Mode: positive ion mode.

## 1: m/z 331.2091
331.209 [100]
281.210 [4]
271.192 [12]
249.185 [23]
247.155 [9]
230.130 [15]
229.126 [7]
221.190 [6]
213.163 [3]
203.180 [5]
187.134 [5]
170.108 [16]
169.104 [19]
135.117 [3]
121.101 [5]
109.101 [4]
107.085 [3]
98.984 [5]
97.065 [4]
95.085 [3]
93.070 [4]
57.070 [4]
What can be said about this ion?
Small ions: 135.117 C10H15+, 121.101 C9H13+, 109.101 C8H13+, 107.085 C8H11+, 97.065 C6H9O+, 95.085 C7H11+, 93.070 C7H9+, 57.070 C4H9+. Retention 21.9 min.

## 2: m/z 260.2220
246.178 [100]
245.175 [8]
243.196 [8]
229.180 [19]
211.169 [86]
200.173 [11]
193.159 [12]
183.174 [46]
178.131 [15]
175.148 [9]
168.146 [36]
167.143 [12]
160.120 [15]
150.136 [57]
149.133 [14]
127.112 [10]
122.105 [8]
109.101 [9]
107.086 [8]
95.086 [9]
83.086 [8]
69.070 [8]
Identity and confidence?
Likely formula C14H26O3 ([M+NH4]+, ion C14H30NO3+). Some main peaks are unassigned, so the spectrum may be mixed. Retention 21.9 min.

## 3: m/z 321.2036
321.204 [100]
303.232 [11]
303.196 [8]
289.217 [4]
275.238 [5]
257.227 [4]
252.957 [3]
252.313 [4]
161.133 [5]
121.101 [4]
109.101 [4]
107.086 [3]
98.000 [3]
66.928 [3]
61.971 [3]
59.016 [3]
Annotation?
The ion is C17H30NaO4+. Another ion of the same compound would help confirm this. Retention 21.8 min.

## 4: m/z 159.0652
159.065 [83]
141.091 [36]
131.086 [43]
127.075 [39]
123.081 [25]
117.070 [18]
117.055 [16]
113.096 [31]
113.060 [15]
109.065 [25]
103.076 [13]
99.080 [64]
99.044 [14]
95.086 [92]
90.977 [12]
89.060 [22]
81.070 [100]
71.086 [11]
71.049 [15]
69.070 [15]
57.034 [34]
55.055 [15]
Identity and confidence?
Likely formula C7H10O4 ([M+H]+, ion C7H11O4+). Retention 21.9 min.
Peaks:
- 159.065 C7H11O4+ (precursor)
- 117.055 C5H9O3+ (C2H2O lost)
- 113.060 C6H9O2+ (CH2O2 lost)
- 103.076 C5H11O2+ (C2O2 lost)
- 99.044 C5H7O2+ (C2H4O2 lost)
- 89.060 C4H9O2+ (C3H2O2 lost)
- 81.070 C6H9+ (CH2O4 lost)
- 71.086 C5H11+ (C2O4 lost)
- 71.049 C4H7O+ (C3H4O3 lost)
- 69.070 C5H9+ (C2H2O4 lost)
- 57.034 C3H5O+ (C4H6O3 lost)
- 55.055 C4H7+ (C3H4O4 lost)

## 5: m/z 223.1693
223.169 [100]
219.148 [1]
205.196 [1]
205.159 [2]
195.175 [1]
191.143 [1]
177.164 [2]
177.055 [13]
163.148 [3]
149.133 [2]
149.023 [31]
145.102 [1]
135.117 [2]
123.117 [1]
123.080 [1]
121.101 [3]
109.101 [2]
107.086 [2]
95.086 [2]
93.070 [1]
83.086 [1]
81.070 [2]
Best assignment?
The ion is C14H23O2+. Retention 21.7 min.

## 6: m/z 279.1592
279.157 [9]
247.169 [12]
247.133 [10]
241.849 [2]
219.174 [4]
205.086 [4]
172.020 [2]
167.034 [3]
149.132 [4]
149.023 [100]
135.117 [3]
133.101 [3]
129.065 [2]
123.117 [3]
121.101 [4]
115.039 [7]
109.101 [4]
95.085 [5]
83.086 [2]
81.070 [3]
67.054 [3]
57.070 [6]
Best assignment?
Likely formula C16H22O4 ([M+H]+, ion C16H23O4+). Retention 22.0 min.
Candidates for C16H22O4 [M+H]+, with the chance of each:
- 0.16 Dibutyl phthalate, CCCCOC(=O)c1ccccc1C(=O)OCCCC
- 0.07 Diisobutyl phthalate, CC(C)COC(=O)c1ccccc1C(=O)OCC(C)C
- 0.05 Di-tert-butyl phthalate, CC(C)(C)OC(=O)c1ccccc1C(=O)OC(C)(C)C
- 0.05 bis(2-methylpropyl) benzene-1,4-dicarboxylate, CC(C)COC(=O)c1ccc(C(=O)OCC(C)C)cc1
- 0.67 other
Peaks:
- 279.157 C16H23O4+ (precursor)
- 247.133 C15H19O3+ (CH4O lost)
- 149.023 C8H5O3+ (C8H18O lost)
- 121.101 C9H13+ (C7H10O4 lost)
- 115.039 C5H7O3+ (C11H16O lost)
- 95.085 C7H11+ (C9H12O4 lost)
- 57.070 C4H9+

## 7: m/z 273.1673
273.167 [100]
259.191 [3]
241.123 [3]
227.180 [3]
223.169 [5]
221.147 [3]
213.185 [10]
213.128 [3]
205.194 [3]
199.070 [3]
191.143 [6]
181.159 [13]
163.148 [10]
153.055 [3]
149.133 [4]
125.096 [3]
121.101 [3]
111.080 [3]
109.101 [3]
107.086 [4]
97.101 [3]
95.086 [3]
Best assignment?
Small ions: 163.148 C12H19+, 149.133 C11H17+, 121.101 C9H13+, 109.101 C8H13+, 107.086 C8H11+, 97.101 C7H13+, 95.086 C7H11+. Retention 22.0 min.

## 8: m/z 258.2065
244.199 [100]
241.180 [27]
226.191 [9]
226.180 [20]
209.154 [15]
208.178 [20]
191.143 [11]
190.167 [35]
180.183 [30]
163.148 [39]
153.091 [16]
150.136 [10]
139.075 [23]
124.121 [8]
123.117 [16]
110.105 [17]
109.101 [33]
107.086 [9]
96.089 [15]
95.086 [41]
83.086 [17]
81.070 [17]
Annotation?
The ion is C14H28NO3+. Retention 21.8 min.
Peaks:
- 241.180 C14H25O3+ (NH3 lost)
- 226.180 C13H24NO2+ (CH4O lost)
- 209.154 C13H21O2+ (CH7NO lost)
- 191.143 C13H19O+ (CH9NO2 lost)
- 163.148 C12H19+ (C2H9NO3 lost)
- 139.075 C8H11O2+ (C6H17NO lost)
- 123.117 C9H15+ (C5H13NO3 lost)
- 109.101 C8H13+ (C6H15NO3 lost)
- 107.086 C8H11+ (C6H17NO3 lost)
- 95.086 C7H11+ (C7H17NO3 lost)
- 83.086 C6H11+ (C8H17NO3 lost)
- 81.070 C6H9+ (C8H19NO3 lost)

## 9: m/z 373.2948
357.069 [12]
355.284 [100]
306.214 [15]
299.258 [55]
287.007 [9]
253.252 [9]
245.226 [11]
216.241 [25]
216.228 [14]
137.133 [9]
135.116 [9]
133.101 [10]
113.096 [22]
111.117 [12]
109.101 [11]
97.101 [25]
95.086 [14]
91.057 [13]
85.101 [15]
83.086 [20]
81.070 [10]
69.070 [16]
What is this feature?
A weak lead: MG 18:1;O, C21H40O5, [M+H]+. Retention 21.8 min.
Peaks:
- 355.284 C21H39O4+ (H2O lost)
- 299.258 C18H35O3+ (C3H6O2 lost)
- 245.226 C18H29+ (C3H12O5 lost)
- 137.133 C10H17+
- 135.116 C10H15+
- 133.101 C10H13+
- 113.096 C7H13O+
- 111.117 C8H15+
- 109.101 C8H13+
- 97.101 C7H13+
- 95.086 C7H11+
- 85.101 C6H13+
- 83.086 C6H11+
- 81.070 C6H9+
- 69.070 C5H9+

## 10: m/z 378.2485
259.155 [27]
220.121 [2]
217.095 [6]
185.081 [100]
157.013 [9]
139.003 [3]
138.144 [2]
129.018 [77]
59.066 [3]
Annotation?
Likely Tributyl citrate, CCCCOC(=O)CC(O)(CC(=O)OCCCC)C(=O)OCCCC (C18H32O7, [M+NH4]+). Likely class: Carboxylic acids and derivatives. Retention 22.1 min.
Candidates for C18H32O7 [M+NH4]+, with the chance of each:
- 0.71 Tributyl citrate, CCCCOC(=O)CC(O)(CC(=O)OCCCC)C(=O)OCCCC
- 0.05 tris(2-methylpropyl) 2-hydroxypropane-1,2,3-tricarboxylate, CC(C)COC(=O)CC(O)(CC(=O)OCC(C)C)C(=O)OCC(C)C
- 0.03 dibutyl 2-(1-butylperoxyethenyl)-2-hydroxybutanedioate, C=C(OOCCCC)C(O)(CC(=O)OCCCC)C(=O)OCCCC
- 0.21 other
Peaks:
- 259.155 C13H23O5+ (C5H13NO2 lost)
- 185.081 C9H13O4+ (C9H23NO3 lost)
- 157.013 C6H5O5+
- 129.018 C5H5O4+

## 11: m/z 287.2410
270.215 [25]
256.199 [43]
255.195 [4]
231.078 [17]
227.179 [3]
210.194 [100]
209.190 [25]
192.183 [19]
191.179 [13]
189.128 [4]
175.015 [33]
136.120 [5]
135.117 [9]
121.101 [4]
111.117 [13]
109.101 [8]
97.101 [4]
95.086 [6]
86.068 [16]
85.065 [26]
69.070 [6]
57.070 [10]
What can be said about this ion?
The ion is C16H32NO3+. What was isolated is the M+1 isotope of that ion. Retention 21.9 min.

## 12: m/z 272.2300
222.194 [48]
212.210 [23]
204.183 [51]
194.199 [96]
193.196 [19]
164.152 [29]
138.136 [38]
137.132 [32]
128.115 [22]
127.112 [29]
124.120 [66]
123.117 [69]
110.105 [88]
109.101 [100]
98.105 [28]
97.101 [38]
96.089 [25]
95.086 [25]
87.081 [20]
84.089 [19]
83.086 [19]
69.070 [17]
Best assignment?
Tentative composition C16H31O3+. What was isolated is the M+1 isotope of that ion. Retention 21.9 min.

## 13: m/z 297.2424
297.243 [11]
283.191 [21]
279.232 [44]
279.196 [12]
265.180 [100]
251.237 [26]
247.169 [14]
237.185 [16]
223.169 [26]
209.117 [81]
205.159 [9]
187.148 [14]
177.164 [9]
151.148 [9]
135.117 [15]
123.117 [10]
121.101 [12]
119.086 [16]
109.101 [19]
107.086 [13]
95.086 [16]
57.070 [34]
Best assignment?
The ion is C18H33O3+. Retention 21.7 min.

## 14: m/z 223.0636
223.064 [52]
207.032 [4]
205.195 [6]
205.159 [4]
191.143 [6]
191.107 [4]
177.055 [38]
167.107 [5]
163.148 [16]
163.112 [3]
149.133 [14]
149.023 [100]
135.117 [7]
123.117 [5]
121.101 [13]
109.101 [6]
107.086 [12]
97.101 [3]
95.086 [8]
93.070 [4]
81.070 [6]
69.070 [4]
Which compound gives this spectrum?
Small ions: 107.086 C8H11+, 95.086 C7H11+, 81.070 C6H9+. Retention 22.0 min.

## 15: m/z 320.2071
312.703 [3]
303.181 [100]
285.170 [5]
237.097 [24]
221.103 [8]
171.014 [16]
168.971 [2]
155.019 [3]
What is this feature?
Ranked ion formulas (unconfirmed): C15H30NO6+ (42% of fragment height). Under C15H30NO6+: main product ions: 303.181 C15H27O6+, 285.170 C15H25O5+, 221.103 C9H17O6+. Losses from the precursor: NH3 to 303.181. Retention 22.1 min.

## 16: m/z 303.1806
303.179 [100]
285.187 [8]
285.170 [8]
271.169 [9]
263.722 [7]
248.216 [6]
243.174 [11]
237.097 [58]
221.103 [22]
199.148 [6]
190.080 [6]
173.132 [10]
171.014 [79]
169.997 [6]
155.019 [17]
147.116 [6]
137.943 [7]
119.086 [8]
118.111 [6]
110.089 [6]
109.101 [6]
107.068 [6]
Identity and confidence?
Losses from the precursor: H2O to 285.170. Small ions: 109.101 C8H13+. Retention 22.1 min.

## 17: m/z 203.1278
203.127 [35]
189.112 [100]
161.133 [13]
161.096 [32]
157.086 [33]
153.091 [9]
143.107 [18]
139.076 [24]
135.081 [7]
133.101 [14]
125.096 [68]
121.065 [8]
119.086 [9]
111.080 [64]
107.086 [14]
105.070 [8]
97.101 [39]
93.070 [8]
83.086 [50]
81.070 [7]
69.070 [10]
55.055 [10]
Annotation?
Tentatively Sebacic acid, O=C(O)CCCCCCCCC(=O)O or a related isomer (C10H18O4, [M+H]+). Retention 22.1 min.
Candidates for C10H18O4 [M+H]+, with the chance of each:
- 0.18 Sebacic acid, O=C(O)CCCCCCCCC(=O)O
- 0.05 COC(=O)CCCCCCCC(=O)O
- 0.77 other
Peaks:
- 203.127 C10H19O4+ (precursor)
- 189.112 C9H17O4+ (CH2 lost)
- 157.086 C8H13O3+ (C2H6O lost)
- 153.091 C9H13O2+ (CH6O2 lost)
- 143.107 C8H15O2+ (C2H4O2 lost)
- 139.076 C8H11O2+ (C2H8O2 lost)
- 135.081 C9H11O+ (CH8O3 lost)
- 125.096 C8H13O+ (C2H6O3 lost)
- 121.065 C8H9O+ (C2H10O3 lost)
- 119.086 C9H11+ (CH8O4 lost)
- 111.080 C7H11O+ (C3H8O3 lost)
- 107.086 C8H11+ (C2H8O4 lost)
- 105.070 C8H9+ (C2H10O4 lost)
- 97.101 C7H13+ (C3H6O4 lost)
- 93.070 C7H9+ (C3H10O4 lost)
- 83.086 C6H11+ (C4H8O4 lost)
- 81.070 C6H9+ (C4H10O4 lost)
- 69.070 C5H9+ (C5H10O4 lost)
- 55.055 C4H7+ (C6H12O4 lost)

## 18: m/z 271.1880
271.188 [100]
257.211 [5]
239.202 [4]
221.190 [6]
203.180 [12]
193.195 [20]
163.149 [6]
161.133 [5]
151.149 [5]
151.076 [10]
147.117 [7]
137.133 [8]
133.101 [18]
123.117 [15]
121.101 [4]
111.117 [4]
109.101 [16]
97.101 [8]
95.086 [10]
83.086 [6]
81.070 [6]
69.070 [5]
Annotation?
Small ions: 69.070 C5H9+. Retention 22.1 min.

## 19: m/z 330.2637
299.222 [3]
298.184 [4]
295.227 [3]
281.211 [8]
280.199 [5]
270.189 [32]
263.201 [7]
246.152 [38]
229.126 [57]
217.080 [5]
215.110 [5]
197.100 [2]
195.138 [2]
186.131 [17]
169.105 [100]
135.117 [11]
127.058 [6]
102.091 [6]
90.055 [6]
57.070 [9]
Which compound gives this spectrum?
Tentative composition C18H36NO4+. Some main peaks are unassigned, so the spectrum may be mixed. Retention 21.8 min.

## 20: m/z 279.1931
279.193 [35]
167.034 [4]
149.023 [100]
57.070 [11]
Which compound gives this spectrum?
The ion is C15H28NaO3+. Another ion of the same compound would help confirm this. Retention 22.1 min.

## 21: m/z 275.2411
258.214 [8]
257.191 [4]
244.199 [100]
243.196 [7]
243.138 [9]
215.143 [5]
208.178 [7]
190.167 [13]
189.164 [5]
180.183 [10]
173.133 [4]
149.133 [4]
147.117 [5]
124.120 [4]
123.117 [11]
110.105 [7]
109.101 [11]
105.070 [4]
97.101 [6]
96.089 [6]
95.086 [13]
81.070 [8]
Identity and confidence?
The ion is C15H32NO3+. What was isolated is the M+1 isotope of that ion. Retention 21.8 min.

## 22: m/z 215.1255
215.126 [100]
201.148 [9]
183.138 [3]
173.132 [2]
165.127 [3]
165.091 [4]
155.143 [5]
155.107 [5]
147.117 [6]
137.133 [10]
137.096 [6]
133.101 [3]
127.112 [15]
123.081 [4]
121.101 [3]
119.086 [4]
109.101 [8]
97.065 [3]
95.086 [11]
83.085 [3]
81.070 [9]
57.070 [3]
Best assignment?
Small ions: 57.070 C4H9+. Retention 21.8 min.

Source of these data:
Source given for the study: environmental samples
Preparation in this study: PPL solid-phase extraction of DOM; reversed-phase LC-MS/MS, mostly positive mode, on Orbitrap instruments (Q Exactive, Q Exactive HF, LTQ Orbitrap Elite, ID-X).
Run details: method: laboratory 24; extract: PPL solid-phase extraction; material: marine dissolved organic matter, PPL extract
Project: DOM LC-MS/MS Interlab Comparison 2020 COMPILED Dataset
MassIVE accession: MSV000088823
